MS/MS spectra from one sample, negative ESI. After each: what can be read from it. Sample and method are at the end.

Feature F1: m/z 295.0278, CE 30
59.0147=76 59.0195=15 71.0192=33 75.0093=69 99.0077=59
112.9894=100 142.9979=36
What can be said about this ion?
Likely formula C9H12O11 ([M-H]-, ion C9H11O11-). This scan alone may not settle the call. The spectrum may be mixed. Retention time: 1.9 min.
Peak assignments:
  m/z 59.0147 C2H3O2-
  m/z 75.0093 C2H3O3-
  m/z 99.0077 C4H3O3-
  m/z 142.9979 C5H3O5-

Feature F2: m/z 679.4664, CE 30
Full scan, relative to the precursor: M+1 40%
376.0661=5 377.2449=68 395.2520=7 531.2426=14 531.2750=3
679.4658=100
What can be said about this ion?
Probably PA O-36:5, C39H69O7P, as [M-H]-. This scan alone may not settle the call. Retention time: 1.9 min.
Peak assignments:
  m/z 377.2449 C19H38O5P-
  m/z 679.4658 precursor

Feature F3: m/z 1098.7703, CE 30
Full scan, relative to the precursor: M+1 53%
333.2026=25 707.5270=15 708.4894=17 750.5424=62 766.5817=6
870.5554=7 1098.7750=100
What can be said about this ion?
Best ion formula, uncertain: C64H109NO11P-. This scan alone may not settle the call. Retention time: 1.9 min.
Peak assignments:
  m/z 750.5424 C43H77NO7P-
  m/z 1098.7750 precursor

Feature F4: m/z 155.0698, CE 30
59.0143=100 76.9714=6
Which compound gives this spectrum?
The ion is C8H11O3-. This scan alone may not settle the call. Retention time: 1.9 min.
Peak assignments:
  m/z 59.0143 C2H3O2- (C6H8O lost)
Candidates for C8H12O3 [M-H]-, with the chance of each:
  2-(1-hydroxycyclohex-2-en-1-yl)acetic acid, O=C(O)CC1(O)C=CCCC1 7%
  not listed 93%

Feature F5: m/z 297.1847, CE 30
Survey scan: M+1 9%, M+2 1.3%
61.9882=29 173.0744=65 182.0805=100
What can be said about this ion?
Best ion formula, uncertain: C20H25O2-. Possibly formed in the source. Some main peaks are unassigned, so the spectrum may be mixed. Retention time: 1.9 min.

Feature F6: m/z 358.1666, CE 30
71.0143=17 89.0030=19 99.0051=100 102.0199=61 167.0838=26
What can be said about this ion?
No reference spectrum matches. Formula: undetermined. Low-mass fragments fit 102.0199 C3H4NO3-, 71.0143 C3H3O2-. Retention time: 1.9 min.

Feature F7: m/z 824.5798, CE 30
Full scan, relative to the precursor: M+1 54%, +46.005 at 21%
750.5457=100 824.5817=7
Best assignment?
A weak lead: PC O-36:5, C44H80NO7P, [M+CH3COO]-. Retention time: 1.9 min.
Peak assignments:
  m/z 750.5457 C43H77NO7P- (C3H6O2 lost)
  m/z 824.5817 precursor

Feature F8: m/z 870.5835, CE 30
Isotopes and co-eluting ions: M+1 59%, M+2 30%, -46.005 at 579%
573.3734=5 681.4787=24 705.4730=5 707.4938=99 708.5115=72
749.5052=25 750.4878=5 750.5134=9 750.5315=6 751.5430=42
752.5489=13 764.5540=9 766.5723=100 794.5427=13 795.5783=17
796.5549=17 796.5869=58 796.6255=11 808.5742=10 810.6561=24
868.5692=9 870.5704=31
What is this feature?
Best ion formula, uncertain: C47H85NO11P-. This ion alone may not settle the call. Retention time: 1.9 min.
Peak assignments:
  m/z 573.3734 C27H58O10P-
  m/z 708.5115 C44H71NO4P-
  m/z 750.4878 C38H73NO11P-
  m/z 751.5430 C46H73NO7-•
  m/z 764.5540 C44H79NO7P-
  m/z 766.5723 C44H81NO7P-
  m/z 796.5869 C45H83NO8P- (C2H2O3 lost)

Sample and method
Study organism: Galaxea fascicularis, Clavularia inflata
MS platform: ABI Sciex 6600 TripleTOF
Study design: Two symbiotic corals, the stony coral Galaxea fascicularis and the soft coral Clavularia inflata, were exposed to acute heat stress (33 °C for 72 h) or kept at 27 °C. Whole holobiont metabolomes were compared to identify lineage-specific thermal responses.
Material: whole coral holobiont
Treatment: control (27 °C)
Method: HILIC, negative mode
Time: 72 h
Run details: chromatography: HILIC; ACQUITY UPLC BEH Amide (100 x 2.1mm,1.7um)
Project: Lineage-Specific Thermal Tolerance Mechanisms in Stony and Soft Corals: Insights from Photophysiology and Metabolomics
